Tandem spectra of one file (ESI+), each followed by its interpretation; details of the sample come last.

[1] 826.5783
peak 125.0019 4.7
peak 162.9571 19.0
peak 184.0736 83.6
peak 389.3123 4.9
peak 643.5048 18.2
peak 643.5616 14.7 = C42H75O4+ (C2H11KNO4P lost)
peak 685.5832 2.1
peak 767.4958 38.8 = C41H77KO8P+ (C3H9N lost)
peak 767.5784 2.6
peak 768.4899 6.6 = C40H76KNO8P+ (C4H10 lost)
peak 768.6055 6.1
peak 769.5607 2.5
peak 826.5744 100.0 = C44H86KNO8P+ (precursor)
What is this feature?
Likely the lipid PC 36:1 (C44H86NO8P, [M+K]+). Another ion of the same compound would help confirm this. Confidence 0.75. Retention 6.8 min.

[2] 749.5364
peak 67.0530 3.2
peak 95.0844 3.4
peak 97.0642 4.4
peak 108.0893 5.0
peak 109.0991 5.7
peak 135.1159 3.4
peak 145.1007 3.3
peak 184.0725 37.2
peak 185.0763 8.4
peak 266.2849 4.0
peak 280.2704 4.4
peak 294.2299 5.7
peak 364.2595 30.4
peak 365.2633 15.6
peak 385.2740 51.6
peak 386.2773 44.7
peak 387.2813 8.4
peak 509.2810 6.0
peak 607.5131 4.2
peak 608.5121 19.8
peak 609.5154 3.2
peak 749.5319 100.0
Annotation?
Losses from the precursor: C2H8NO4P to 608.5121. Low-mass fragments fit 145.1007 C11H13+, 135.1159 C10H15+. Retention 6.4 min.

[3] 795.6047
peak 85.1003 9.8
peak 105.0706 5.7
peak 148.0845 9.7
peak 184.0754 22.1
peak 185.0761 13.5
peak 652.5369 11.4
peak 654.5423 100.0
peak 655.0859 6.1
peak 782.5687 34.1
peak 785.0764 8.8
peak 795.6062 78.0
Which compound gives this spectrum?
Low-mass fragments fit 105.0706 C8H9+, 85.1003 C6H13+. Retention 6.5 min.

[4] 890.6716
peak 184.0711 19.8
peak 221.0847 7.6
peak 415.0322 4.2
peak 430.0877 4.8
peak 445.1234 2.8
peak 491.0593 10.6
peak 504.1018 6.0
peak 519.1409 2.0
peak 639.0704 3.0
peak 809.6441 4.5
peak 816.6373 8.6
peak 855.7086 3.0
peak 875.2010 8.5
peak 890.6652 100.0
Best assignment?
Best ion formula, uncertain: C52H93NO8P+. Retention 7.0 min.

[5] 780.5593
peak 132.0855 14.4
peak 164.0082 16.5
peak 639.5346 90.4 = C42H71O4+ (C2H8NO4P lost)
peak 640.5342 18.3
peak 780.5569 100.0 = C44H79NO8P+ (precursor)
What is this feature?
Best ion formula, uncertain: C44H79NO8P+. Confidence 0.85. Retention 6.6 min.

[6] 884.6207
peak 86.0943 3.4
peak 119.0859 5.7 = C9H11+
peak 517.1185 2.8
peak 575.5104 3.9
peak 636.1418 1.4
peak 701.5508 20.3
peak 702.5527 2.1
peak 825.5378 23.5 = C47H79NaO8P+ (C3H9N lost)
peak 826.5408 8.6
peak 884.6127 100.0 = C50H88NNaO8P+ (precursor)
Which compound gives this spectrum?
Best ion formula, uncertain: C50H88NNaO8P+. Confidence 0.63. Retention 6.7 min.

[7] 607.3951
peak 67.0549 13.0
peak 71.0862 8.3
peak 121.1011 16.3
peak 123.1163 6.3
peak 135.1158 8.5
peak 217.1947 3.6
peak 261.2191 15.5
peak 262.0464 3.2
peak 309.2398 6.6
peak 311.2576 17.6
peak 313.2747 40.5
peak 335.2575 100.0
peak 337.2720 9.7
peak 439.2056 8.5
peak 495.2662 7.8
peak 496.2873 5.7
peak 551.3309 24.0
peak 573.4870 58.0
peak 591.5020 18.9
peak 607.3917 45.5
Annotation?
Low-mass fragments fit 123.1163 C9H15+, 121.1011 C9H13+, 71.0862 C5H11+, 67.0549 C5H7+. Retention 6.6 min.

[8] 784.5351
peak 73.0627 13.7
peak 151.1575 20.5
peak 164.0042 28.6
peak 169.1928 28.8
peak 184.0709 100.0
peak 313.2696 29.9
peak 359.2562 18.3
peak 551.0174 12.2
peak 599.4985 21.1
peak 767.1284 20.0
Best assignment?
Best ion formula, uncertain: C46H75NO7P+. Retention 5.9 min.

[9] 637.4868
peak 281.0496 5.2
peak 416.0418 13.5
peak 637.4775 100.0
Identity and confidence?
Composition C39H66NaO5+; not identified further. Another ion of the same compound would help confirm this. Retention 6.4 min.

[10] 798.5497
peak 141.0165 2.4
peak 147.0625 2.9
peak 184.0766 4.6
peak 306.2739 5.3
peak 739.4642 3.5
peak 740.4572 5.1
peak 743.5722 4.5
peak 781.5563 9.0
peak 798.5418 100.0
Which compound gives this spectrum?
Best ion formula, uncertain: C45H78NNaO7P+. Another ion of the same compound would help confirm this. Retention 6.0 min.

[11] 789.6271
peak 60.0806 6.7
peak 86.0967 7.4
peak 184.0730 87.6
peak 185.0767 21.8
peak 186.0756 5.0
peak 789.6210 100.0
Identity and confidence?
Likely the lipid PC 36:1 (C44H86NO8P, [M+H]+). The selected precursor is its M+1 isotope peak. Confidence 0.89. Retention 7.0 min.

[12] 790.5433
peak 146.9814 1.0
peak 164.0073 6.1
peak 184.0758 7.4 = C12H10NO+
peak 185.0786 1.3
peak 186.0788 3.7
peak 313.2750 1.4 = C19H37O3+
peak 404.2926 0.9
peak 592.5615 1.1
peak 610.5695 3.3 = C42H74O2+•
peak 627.5358 1.5 = C41H71O4+ (C4H6NO4P lost)
peak 628.5892 0.9
peak 649.5192 4.8 = C43H69O4+ (C2H8NO4P lost)
peak 650.5238 4.9
peak 651.5370 6.5 = C43H71O4+ (C2H6NO4P lost)
peak 685.4394 1.2
peak 732.5436 1.6
peak 738.5061 4.3 = C41H73NO8P+ (C4H4 lost)
peak 747.4963 5.6 = C43H72O8P+ (C2H5N lost)
peak 773.5579 2.5
peak 782.5693 2.2
peak 790.5366 100.0 = C45H77NO8P+ (precursor)
Annotation?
Best ion formula, uncertain: C45H77NO8P+. Confidence 0.82. Retention 6.6 min.

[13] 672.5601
peak 85.0640 12.0 = C5H9O+
peak 95.0867 4.6
peak 97.1014 14.7 = C7H13+
peak 119.0837 38.2
peak 189.1291 5.9
peak 223.1491 3.2
peak 227.1817 5.7
peak 267.2093 11.2 = C20H27+
peak 293.2368 8.8
peak 311.2353 34.7 = C22H31O+
peak 327.2903 100.0 = C20H39O3+
peak 330.1853 7.8
peak 353.3008 15.0
peak 371.2608 7.4
peak 371.3082 7.3
peak 385.2702 22.8
peak 386.2791 6.6
peak 448.1270 9.8
peak 637.5090 13.7
peak 655.5301 22.4 = C42H71O5+ (NH3 lost)
peak 656.5364 11.4 = C42H72O5+•
peak 672.5622 9.3 = C42H74NO5+ (precursor)
Annotation?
Best ion formula, uncertain: C42H74NO5+. Retention 6.8 min.

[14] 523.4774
peak 69.0688 15.9 = C5H9+
peak 71.0860 14.7 = C5H11+
peak 81.0695 10.3 = C6H9+
peak 82.0761 3.2
peak 95.0857 29.8 = C7H11+
peak 109.0993 10.4
peak 239.2378 7.5 = C16H31O+
peak 267.2074 4.8
peak 270.3164 3.3
peak 523.4718 100.0 = C33H63O4+ (precursor)
What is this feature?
Best ion formula, uncertain: C33H63O4+. Retention 6.7 min.

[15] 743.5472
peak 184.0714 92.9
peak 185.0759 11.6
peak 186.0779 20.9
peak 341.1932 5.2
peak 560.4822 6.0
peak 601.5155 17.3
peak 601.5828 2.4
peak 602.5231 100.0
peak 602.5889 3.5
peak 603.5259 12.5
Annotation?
Best ion formula, uncertain: C41H77NO8P+. The selected precursor is its M+1 isotope peak. Retention 6.4 min.

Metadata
Mass spectrometer: 6560 Q-TOF LC/MS
Study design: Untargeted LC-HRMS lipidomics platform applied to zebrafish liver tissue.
Run type: pooled QC
Data set: Lipidomics of zebrafish liver tissues
Accession: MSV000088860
